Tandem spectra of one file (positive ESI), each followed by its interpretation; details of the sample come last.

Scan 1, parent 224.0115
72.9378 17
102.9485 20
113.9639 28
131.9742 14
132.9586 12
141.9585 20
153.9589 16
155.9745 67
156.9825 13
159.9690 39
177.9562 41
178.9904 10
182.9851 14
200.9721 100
Reads as inorganic or metal-containing ion. RT 631 s.

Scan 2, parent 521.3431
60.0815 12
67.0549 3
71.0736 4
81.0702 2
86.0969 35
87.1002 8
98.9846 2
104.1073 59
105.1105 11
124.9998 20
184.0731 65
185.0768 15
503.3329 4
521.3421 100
C26H51NO7P+; most likely C26H50NO7P as [M+H]+. No structure assigned. Class: Glycerophospholipids. The selected precursor is its M+1 isotope peak. RT 637 s.

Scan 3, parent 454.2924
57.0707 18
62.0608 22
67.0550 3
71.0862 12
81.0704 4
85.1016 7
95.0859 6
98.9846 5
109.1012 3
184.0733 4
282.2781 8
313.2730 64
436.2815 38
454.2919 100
Ion formula C21H45NO7P+; adduct and structure open. RT 644 s.

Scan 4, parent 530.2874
55.0186 8 C3H3O+
57.0343 34 C3H5O+
67.0549 20 C5H7+
79.0548 17 C6H7+
81.0704 14 C6H9+
91.0547 30 C7H7+
93.0703 16 C7H9+
95.0859 17 C7H11+
103.0393 39 C4H7O3+
105.0702 15 C8H9+
119.0857 15 C9H11+
157.0493 9 C7H9O4+
389.2676 100
530.2864 94 precursor
Ion formula C26H45NO8P+; adduct and structure open. Class: Glycerophospholipids. RT 648 s.

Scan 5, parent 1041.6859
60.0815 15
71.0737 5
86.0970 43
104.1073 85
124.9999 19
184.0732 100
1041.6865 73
Small ions: 104.1073 C5H14NO+, 86.0970 C5H12N+. Often a marker: 104.1073 (choline); isomers are possible. RT 653 s.

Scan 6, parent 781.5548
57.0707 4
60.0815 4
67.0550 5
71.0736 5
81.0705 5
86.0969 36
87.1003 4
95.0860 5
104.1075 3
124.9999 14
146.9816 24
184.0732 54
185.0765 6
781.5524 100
Small ions: 95.0860 C7H11+, 86.0969 C5H12N+, 81.0705 C6H9+, 67.0550 C5H7+, 60.0815 C3H10N+. RT 648 s.

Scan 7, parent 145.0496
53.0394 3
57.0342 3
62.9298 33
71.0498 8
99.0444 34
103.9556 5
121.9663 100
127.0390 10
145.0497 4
Ion formula C6H9O4+; adduct and structure open. Much of the strong signal is not assigned to this ion. RT 634 s.

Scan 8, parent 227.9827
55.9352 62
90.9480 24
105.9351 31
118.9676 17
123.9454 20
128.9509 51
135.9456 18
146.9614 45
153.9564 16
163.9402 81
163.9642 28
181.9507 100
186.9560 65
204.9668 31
Reads as inorganic or metal-containing ion. RT 632 s.

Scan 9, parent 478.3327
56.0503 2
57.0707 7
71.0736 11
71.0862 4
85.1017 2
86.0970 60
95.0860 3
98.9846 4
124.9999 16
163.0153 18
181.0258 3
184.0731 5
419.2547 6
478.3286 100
Small ions: 86.0970 C5H12N+, 71.0862 C5H11+. RT 655 s.

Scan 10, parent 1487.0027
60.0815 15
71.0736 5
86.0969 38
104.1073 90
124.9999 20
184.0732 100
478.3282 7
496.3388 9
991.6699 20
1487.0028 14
Small ions: 104.1073 C5H14NO+, 86.0969 C5H12N+. Often a marker: 104.1073 (choline); isomers are possible. RT 654 s.

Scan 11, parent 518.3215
57.0343 5 C3H5O+
57.0707 15 C4H9+
71.0736 4
71.0862 9 C5H11+
81.0705 4 C6H9+
83.0861 3 C6H11+
85.1017 5 C6H13+
86.0970 22 C5H12N+
95.0860 6 C7H11+
109.1015 3 C8H13+
146.9817 38 C2H5NaO4P+
313.2733 21
459.2477 4
518.3213 100 precursor
Probably LPC 16:0, C24H50NO7P, as [M+Na]+. RT 633 s.

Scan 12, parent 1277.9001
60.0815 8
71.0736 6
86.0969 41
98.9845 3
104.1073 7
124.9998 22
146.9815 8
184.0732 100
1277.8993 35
Small ions: 104.1073 C5H14NO+, 86.0969 C5H12N+. RT 635 s.

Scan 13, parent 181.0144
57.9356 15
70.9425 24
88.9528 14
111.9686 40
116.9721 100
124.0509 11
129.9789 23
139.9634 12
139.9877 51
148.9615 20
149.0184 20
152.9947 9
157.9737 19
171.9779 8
Reads as inorganic or metal-containing ion. RT 634 s.

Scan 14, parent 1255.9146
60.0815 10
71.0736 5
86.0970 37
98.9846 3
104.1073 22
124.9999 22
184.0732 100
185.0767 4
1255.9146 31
Small ions: 104.1073 C5H14NO+, 86.0970 C5H12N+. Often a marker: 104.1073 (choline); isomers are possible. RT 651 s.

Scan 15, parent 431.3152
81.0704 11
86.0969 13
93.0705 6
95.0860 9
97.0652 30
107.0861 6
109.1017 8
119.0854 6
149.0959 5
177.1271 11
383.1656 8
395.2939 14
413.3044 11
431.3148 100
Small ions: 119.0854 C9H11+, 109.1017 C8H13+, 107.0861 C8H11+, 97.0652 C6H9O+, 95.0860 C7H11+, 93.0705 C7H9+, 86.0969 C5H12N+, 81.0704 C6H9+. RT 643 s.

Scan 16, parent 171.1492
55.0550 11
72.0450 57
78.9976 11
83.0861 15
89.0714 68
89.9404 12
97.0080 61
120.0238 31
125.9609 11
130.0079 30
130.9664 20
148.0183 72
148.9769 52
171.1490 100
C9H19N2O+; most likely C9H18N2O as [M+H]+. No structure assigned. Much of the strong signal is not assigned to this ion. RT 642 s.

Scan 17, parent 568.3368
60.0816 4 C3H10N+
67.0550 3 C5H7+
71.0737 3
81.0704 2
86.0970 19 C5H12N+
93.0706 2
95.0858 2
104.1073 61 C5H14NO+
146.9816 16 C2H5NaO4P+
184.0733 3
363.2889 3 C21H40NaO3+
509.2632 15
568.3367 100 precursor
Tentatively the lipid LPC 20:3 (C28H52NO7P, [M+Na]+). RT 651 s.

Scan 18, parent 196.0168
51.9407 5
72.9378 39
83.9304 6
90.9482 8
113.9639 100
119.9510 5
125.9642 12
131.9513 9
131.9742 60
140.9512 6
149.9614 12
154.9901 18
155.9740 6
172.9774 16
Reads as inorganic or metal-containing ion. RT 630 s.

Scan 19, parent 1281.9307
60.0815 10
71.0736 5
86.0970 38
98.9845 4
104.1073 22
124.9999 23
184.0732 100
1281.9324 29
Small ions: 104.1073 C5H14NO+, 86.0970 C5H12N+. Often a marker: 104.1073 (choline); isomers are possible. RT 653 s.

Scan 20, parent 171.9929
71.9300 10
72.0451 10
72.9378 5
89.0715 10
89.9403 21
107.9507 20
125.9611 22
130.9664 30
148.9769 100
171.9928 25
Reads as inorganic or metal-containing ion. RT 650 s.

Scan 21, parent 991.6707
60.0815 6 C3H10N+
86.0969 29 C5H12N+
104.1072 3
124.9998 16 C2H6O4P+
184.0731 100 C5H15NO4P+
991.6697 38 precursor
Ion formula probably C48H101N2O14P2+. RT 637 s.

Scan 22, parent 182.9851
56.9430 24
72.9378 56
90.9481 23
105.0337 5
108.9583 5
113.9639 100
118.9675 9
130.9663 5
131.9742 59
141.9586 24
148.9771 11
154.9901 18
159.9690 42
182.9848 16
Reads as inorganic or metal-containing ion. RT 652 s.

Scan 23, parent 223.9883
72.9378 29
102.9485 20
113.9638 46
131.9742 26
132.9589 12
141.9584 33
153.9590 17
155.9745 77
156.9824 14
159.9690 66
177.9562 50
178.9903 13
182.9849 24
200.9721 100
Reads as inorganic or metal-containing ion. RT 643 s.

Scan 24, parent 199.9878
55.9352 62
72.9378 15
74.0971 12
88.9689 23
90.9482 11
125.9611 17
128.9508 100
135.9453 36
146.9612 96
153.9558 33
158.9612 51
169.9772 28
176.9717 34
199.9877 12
Reads as inorganic or metal-containing ion. RT 655 s.

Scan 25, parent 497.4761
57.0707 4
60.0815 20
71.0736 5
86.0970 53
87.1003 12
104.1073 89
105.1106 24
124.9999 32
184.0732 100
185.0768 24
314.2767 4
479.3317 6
Small ions: 104.1073 C5H14NO+, 86.0970 C5H12N+. Often a marker: 104.1073 (choline); isomers are possible. RT 654 s.

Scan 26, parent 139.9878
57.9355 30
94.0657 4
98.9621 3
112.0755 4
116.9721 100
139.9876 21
Reads as inorganic or metal-containing ion. RT 649 s.

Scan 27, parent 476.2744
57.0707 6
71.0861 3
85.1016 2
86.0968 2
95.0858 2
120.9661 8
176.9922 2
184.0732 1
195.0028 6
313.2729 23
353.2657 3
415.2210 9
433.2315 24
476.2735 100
Tentatively the lipid LPE 16:0 (C21H44NO7P, [M+Na]+). RT 648 s.

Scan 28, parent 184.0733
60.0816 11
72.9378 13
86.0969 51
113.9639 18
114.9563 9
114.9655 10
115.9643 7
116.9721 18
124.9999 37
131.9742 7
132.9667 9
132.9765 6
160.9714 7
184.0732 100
Ion formula C5H15NO4P+; adduct and structure open. This scan alone may not settle the call. RT 634 s.

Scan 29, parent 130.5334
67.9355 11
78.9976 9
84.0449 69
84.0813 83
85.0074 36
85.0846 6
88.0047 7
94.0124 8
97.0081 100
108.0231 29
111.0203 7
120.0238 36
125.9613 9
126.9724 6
No confident match or formula. RT 640 s.

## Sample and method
Organism or sample type: Homo sapiens
Study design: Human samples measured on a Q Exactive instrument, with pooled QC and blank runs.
Method: Q Exactive
Data set: data grenoble-08-06-2020-blabla
Tags: chu
